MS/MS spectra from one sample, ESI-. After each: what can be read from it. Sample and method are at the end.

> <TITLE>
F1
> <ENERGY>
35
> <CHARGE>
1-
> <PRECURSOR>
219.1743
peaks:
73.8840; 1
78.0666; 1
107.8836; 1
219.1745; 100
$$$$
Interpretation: Tentative composition C15H23O-. Retention 27.7 min.

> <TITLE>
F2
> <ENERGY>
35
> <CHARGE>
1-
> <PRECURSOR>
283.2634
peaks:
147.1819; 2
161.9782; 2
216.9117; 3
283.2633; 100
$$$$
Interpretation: The ion is C18H35O2-. Retention 27.7 min.

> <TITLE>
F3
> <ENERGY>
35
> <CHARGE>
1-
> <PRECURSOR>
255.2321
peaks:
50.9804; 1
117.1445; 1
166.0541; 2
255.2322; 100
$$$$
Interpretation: The ion is C16H31O2-. Retention 27.8 min.

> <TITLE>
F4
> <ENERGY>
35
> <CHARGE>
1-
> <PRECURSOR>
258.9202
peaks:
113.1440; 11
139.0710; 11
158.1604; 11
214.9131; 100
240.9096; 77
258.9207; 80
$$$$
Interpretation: Likely inorganic or metal-containing ion. Retention 27.9 min.

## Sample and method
Organism or sample type: Mus musculus
MS platform: Thermo Q Exactive Orbitrap
Study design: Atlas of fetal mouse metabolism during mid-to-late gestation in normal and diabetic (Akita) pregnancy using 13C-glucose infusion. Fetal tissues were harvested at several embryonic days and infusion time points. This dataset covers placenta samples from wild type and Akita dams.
Material: placenta
Method: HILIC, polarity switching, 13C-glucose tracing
Genotype: wild type
Sample: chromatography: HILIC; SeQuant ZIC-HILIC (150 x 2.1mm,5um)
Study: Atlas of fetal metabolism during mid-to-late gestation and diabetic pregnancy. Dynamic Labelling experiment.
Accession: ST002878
